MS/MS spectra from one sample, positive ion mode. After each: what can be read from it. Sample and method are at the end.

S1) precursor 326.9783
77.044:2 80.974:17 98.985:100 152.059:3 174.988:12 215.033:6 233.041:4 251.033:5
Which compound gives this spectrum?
Reads as inorganic or metal-containing ion. (p = 0.80). Retention 1511 s.

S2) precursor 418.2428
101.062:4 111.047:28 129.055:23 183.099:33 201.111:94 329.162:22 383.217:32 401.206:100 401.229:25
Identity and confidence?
Ion formula C20H36NO8+; adduct and structure open. Retention 1528 s.

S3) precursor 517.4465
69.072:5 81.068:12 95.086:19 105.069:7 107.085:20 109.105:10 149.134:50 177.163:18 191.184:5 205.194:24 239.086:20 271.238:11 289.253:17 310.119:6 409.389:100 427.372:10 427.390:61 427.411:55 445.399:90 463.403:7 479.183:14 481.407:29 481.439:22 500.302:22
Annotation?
Fragments with one fitting formula: 149.134 C11H17+, 105.069 C8H9+, 95.086 C7H11+. Formula: undetermined. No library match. Retention 1566 s.

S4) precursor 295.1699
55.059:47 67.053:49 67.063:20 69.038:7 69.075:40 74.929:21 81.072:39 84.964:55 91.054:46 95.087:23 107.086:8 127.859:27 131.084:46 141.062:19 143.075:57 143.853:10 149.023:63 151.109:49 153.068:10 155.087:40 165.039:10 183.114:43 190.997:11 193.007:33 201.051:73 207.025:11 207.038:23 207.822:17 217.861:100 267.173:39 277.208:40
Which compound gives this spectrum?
Fragments with one fitting formula: 107.086 C8H11+, 91.054 C7H7+. Possible markers: 91.054 (benzyl or tropylium). Formula: undetermined. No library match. Retention 1583 s.

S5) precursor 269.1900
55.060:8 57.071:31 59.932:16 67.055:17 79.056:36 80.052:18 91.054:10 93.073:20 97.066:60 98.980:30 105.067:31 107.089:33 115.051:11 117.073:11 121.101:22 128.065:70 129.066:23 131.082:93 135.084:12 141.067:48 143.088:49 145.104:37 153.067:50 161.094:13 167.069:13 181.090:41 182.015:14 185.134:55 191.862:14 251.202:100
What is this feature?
Fragments with one fitting formula: 121.101 C9H13+, 97.066 C6H9O+, 67.055 C5H7+. Formula: undetermined. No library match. Retention 1583 s.

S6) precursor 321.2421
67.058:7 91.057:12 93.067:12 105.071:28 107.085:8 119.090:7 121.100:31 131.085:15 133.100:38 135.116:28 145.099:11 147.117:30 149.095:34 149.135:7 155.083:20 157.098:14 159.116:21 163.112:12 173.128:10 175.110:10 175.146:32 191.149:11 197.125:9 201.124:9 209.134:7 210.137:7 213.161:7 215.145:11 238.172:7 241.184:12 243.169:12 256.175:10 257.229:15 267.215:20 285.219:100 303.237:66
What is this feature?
Fragments with one fitting formula: 147.117 C11H15+, 131.085 C10H11+, 107.085 C8H11+, 105.071 C8H9+. Formula: undetermined. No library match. Retention 1517 s.

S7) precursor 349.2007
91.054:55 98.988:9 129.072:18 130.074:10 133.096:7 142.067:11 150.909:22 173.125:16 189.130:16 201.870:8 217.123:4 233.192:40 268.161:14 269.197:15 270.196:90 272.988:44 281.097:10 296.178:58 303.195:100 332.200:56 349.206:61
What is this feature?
Mass differences fit CH2O2 to 303.195. Fragments with one fitting formula: 91.054 C7H7+. Possible markers: 91.054 (benzyl or tropylium). Formula: undetermined. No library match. Retention 1586 s.

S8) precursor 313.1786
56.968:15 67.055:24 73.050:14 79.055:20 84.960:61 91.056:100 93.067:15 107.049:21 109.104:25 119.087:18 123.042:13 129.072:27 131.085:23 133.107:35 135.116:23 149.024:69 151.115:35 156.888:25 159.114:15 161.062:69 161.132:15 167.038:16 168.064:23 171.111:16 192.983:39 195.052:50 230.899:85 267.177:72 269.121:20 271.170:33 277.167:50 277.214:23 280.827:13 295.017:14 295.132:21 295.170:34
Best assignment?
Mass differences fit H2O to 295.170, C2H2O to 271.170. Fragments with one fitting formula: 79.055 C6H7+, 67.055 C5H7+. Formula: undetermined. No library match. Retention 1555 s.

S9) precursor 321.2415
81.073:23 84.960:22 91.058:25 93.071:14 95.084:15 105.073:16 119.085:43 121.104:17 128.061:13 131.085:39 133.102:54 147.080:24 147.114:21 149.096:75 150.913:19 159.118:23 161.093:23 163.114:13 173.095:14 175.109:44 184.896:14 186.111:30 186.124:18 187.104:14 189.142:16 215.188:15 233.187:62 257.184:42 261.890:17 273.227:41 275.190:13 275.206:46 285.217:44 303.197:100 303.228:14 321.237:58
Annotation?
Fragments with one fitting formula: 159.118 C12H15+, 133.102 C10H13+, 131.085 C10H11+, 119.085 C9H11+. Formula: undetermined. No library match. Retention 1584 s.

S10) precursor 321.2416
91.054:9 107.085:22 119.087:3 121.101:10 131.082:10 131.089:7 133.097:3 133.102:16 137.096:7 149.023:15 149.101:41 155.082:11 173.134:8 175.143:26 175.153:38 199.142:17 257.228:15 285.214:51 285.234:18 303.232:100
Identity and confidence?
Ion formula C20H33O3+; adduct and structure open. Some main peaks are unassigned, so the spectrum may be mixed. Retention 1562 s.

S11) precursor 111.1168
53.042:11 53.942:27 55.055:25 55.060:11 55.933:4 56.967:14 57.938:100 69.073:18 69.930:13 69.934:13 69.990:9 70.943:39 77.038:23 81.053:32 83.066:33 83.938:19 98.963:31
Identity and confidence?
Best ion formula, uncertain: C8H15+. This ion alone may not settle the call. Some main peaks are unassigned, so the spectrum may be mixed. Retention 1547 s.

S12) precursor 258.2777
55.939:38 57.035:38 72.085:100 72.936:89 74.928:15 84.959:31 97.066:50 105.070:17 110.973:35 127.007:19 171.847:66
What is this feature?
Formula: undetermined. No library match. Retention 1592 s.

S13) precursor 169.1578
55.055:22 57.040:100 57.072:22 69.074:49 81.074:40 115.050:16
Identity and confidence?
C11H21O+; most likely C11H20O as [M+H]+. No structure assigned. Retention 1545 s.

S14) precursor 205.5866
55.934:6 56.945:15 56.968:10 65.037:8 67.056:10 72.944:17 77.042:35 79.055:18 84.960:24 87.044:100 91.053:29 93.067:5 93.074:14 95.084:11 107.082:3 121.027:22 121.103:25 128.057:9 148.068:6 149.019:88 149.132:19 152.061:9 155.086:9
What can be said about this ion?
Formula: undetermined. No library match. Retention 1583 s.

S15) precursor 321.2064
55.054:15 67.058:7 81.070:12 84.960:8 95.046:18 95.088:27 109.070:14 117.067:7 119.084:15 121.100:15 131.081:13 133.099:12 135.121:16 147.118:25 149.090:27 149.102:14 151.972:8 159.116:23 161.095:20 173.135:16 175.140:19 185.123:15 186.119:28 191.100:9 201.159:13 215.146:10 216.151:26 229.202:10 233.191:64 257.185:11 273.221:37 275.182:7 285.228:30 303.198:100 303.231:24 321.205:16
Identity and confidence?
Best ion formula, uncertain: C19H29O4+. This scan alone may not settle the call. Retention 1586 s.

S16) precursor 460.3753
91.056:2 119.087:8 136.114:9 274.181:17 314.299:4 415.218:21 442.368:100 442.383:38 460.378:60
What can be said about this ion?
Mass differences fit H2O to 442.368. Fragments with one fitting formula: 119.087 C9H11+. Formula: undetermined. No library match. Retention 1589 s.

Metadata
Source given for the study: vinegar
Acquired on: Agilent 5977B,  TripleTOF5600
Material: commercial vinegar
Dataset: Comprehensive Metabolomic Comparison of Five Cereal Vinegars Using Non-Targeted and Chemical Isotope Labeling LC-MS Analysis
Keywords: GC-MS, LC-MS
Accession: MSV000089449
